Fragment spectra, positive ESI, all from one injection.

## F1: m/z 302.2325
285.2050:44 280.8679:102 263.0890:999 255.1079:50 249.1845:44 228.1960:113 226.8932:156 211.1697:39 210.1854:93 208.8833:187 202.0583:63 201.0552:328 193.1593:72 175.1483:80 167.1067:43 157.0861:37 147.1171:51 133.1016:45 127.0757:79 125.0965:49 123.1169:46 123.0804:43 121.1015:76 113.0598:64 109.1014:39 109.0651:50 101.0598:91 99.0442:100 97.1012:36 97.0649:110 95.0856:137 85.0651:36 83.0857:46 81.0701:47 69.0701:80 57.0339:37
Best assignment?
Ion C16H32NO4+, likely [M+NH4]+ of C16H28O4; structure open. Some main peaks are unassigned, so the spectrum may be mixed. Observed at 3.9 min.

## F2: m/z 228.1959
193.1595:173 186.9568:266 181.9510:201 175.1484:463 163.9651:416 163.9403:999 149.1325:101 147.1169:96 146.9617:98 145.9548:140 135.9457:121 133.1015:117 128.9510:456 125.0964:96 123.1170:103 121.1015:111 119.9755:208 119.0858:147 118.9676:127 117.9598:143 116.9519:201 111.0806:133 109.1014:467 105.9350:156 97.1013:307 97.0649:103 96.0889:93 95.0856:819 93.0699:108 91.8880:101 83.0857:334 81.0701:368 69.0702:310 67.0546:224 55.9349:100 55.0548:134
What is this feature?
The ion is C13H26NO2+. Observed at 3.9 min.
Fragment ions: 193.1595: C13H21O+ (loss of H2O + NH3); 175.1484: C13H19+ (loss of 2 H2O + NH3); 149.1325: C11H17+ (loss of C2H9NO2); 147.1169: C11H15+ (loss of C2H11NO2); 133.1015: C10H13+ (loss of C3H13NO2); 125.0964: C8H13O+; 123.1170: C9H15+; 121.1015: C9H13+; 119.0858: C9H11+; 111.0806: C7H11O+; 109.1014: C8H13+; 97.1013: C7H13+; 97.0649: C6H9O+; 95.0856: C7H11+; 93.0699: C7H9+; 83.0857: C6H11+; 81.0701: C6H9+; 69.0702: C5H9+; 67.0546: C5H7+; 55.0548: C4H7+

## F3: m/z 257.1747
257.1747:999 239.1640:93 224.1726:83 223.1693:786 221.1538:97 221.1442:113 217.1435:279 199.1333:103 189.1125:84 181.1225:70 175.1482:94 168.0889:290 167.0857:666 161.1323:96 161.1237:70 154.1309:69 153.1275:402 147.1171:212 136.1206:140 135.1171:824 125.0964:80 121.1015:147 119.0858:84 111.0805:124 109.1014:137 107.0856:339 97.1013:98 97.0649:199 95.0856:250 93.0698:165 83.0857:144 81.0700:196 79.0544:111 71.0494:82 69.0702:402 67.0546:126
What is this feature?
Ion formula probably C14H25O4+. Observed at 4.0 min.
Possible structures for C14H24O4 [M+H]+ (probability): 1,5-dioxacyclohexadecane-6,16-dione, O=C1CCCCCCCCCC(=O)OCCCO1 (27%); 2-methyl-1,4-dioxacyclopentadecane-5,15-dione, CC1COC(=O)CCCCCCCCCC(=O)O1 (19%); something else (54%)
Fragment ions: 257.1747: precursor; 239.1640: C14H23O3+ (loss of H2O); 221.1538: C14H21O2+ (loss of 2 H2O); 217.1435: C11H21O4+ (loss of C3H4); 199.1333: C11H19O3+ (loss of C3H6O); 189.1125: C9H17O4+ (loss of C5H8); 181.1225: C11H17O2+ (loss of C3H8O2); 175.1482: C13H19+ (loss of CH6O4); 161.1323: C12H17+ (loss of C2H8O4); 153.1275: C10H17O+; 147.1171: C11H15+; 135.1171: C10H15+; 125.0964: C8H13O+; 121.1015: C9H13+; 119.0858: C9H11+; 111.0805: C7H11O+; 109.1014: C8H13+; 107.0856: C8H11+; 97.1013: C7H13+; 97.0649: C6H9O+; 95.0856: C7H11+; 93.0698: C7H9+; 83.0857: C6H11+; 81.0700: C6H9+; 79.0544: C6H7+; 71.0494: C4H7O+; 69.0702: C5H9+; 67.0546: C5H7+

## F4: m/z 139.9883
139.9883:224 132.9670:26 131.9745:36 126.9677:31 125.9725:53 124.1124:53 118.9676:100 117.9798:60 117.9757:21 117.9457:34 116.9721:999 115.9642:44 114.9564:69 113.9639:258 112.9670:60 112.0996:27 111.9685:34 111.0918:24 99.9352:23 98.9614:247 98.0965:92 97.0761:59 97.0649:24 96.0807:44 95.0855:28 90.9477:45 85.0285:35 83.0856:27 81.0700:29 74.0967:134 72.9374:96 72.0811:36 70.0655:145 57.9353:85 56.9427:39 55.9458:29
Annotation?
Likely inorganic or metal-containing ion. Observed at 4.0 min.

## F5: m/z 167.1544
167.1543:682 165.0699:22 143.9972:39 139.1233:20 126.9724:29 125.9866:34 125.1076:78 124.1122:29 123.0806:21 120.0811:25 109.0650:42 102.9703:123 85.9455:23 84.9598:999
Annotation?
Ion formula probably C10H19N2+. This spectrum alone may not be enough to confirm it. Some main peaks are unassigned, so the spectrum may be mixed. Observed at 4.0 min.

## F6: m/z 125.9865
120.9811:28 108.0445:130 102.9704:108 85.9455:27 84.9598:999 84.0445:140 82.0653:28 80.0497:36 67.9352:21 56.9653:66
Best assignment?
Probably not a sample metabolite as such: calcium adduct ion, CaC3H4NO2+. Observed at 4.1 min.

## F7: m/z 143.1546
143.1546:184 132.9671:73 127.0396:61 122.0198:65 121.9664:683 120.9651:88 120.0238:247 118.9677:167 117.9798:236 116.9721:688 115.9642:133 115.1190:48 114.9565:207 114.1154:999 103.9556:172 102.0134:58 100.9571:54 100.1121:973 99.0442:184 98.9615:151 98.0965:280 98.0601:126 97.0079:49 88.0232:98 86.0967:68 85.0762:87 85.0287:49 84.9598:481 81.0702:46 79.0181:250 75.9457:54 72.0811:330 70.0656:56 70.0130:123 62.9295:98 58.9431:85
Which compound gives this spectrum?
Ion C8H19N2+, likely [M+H]+ of C8H18N2; structure open. Some main peaks are unassigned, so the spectrum may be mixed. Observed at 4.1 min.

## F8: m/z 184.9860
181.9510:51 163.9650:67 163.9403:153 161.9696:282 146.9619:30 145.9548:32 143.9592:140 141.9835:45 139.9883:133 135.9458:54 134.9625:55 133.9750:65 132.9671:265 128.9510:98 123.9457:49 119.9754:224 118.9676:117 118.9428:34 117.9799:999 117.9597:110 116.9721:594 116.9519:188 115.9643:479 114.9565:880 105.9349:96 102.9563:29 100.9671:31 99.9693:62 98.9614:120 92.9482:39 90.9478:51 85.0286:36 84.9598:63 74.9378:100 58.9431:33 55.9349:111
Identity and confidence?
Likely inorganic or metal-containing ion. Observed at 4.1 min.

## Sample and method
Source: Homo sapiens
Acquired on: Q Exactive
Study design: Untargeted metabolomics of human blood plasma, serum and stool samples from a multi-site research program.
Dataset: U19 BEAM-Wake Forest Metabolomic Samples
